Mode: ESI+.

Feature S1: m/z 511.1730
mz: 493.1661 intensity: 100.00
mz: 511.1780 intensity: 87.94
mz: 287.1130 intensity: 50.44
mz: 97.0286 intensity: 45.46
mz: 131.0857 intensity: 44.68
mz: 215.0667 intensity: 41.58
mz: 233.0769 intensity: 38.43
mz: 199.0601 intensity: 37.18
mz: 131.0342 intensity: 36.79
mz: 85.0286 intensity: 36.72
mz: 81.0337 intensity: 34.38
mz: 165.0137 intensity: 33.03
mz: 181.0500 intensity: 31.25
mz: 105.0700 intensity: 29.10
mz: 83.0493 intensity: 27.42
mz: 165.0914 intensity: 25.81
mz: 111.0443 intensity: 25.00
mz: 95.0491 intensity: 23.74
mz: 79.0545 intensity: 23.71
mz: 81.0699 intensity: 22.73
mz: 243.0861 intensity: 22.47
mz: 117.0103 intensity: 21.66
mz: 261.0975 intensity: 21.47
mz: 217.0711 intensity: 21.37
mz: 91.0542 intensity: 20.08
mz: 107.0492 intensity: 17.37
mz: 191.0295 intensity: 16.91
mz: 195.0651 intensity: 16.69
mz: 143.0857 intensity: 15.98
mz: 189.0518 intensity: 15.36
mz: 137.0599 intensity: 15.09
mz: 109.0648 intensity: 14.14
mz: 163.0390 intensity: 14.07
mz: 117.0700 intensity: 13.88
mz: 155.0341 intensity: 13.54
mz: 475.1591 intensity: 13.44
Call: Small ions: 165.0914 C10H13O2+, 155.0341 C7H7O4+, 143.0857 C11H11+, 137.0599 C8H9O2+, 131.0857 C10H11+, 131.0342 C5H7O4+, 117.0700 C9H9+, 111.0443 C6H7O2+, 109.0648 C7H9O+, 107.0492 C7H7O+, 105.0700 C8H9+, 97.0286 C5H5O2+, 95.0491 C6H7O+, 91.0542 C7H7+, 85.0286 C4H5O2+, 83.0493 C5H7O+, 81.0699 C6H9+, 81.0337 C5H5O+, 79.0545 C6H7+. Commonly read as 91.0542 (benzyl or tropylium), though other structures fit. Tentative formulas, best first: C23H31N2O9S+ (score 0.13, explains 95%). RT 85 s.

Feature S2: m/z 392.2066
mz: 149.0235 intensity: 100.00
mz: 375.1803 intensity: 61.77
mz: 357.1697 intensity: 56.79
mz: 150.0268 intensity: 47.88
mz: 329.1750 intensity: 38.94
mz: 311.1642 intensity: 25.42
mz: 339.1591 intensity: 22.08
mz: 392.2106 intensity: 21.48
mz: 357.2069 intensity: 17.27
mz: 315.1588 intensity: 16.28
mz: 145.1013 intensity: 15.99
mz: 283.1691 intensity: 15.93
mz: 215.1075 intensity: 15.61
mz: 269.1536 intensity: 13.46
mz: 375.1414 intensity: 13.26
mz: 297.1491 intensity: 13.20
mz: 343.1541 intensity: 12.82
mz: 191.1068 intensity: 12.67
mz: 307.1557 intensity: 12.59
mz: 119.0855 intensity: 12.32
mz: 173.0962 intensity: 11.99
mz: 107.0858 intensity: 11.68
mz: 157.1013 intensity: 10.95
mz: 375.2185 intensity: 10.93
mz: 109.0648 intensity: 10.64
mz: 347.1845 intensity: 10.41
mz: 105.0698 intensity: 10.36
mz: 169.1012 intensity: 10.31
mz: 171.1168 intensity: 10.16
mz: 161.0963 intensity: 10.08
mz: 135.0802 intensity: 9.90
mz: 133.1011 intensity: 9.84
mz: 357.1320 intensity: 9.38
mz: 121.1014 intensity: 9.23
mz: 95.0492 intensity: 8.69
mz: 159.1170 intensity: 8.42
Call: Likely formula C21H26O6 ([M+NH4]+, ion C21H30NO6+). RT 454 s.
Annotated peaks: 95.0492 C6H7O+; 105.0698 C8H9+; 107.0858 C8H11+; 109.0648 C7H9O+; 119.0855 C9H11+; 121.1014 C9H13+; 135.0802 C9H11O+; 149.0235 C8H5O3+; 157.1013 C12H13+; 159.1170 C12H15+; 161.0963 C11H13O+; 169.1012 C13H13+; 171.1168 C13H15+; 173.0962 C12H13O+; 191.1068 C12H15O2+; 215.1075 C14H15O2+; 269.1536 C18H21O2+; 283.1691 C19H23O2+; 297.1491 C19H21O3+ loss of C2H9NO3; 311.1642 C20H23O3+ loss of CH7NO3; 315.1588 C19H23O4+ loss of C2H7NO2; 329.1750 C20H25O4+ loss of CH5NO2; 339.1591 C21H23O4+ loss of 2 H2O + NH3; 343.1541 C20H23O5+ loss of CH7NO; 347.1845 C20H27O5+ loss of CH3NO; 357.1697 C21H25O5+ loss of H2O + NH3; 375.1803 C21H27O6+ loss of NH3; 392.2106 precursor

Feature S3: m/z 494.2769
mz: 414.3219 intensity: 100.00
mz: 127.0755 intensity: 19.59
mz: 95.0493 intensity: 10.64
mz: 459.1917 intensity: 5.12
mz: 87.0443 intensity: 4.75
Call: Small ions: 127.0755 C7H11O2+, 95.0493 C6H7O+. RT 448 s.

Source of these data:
Source given for the study: Ocean Environmental Samples
Mass spectrometer: Q Exactive
Method: Q Exactive
Title: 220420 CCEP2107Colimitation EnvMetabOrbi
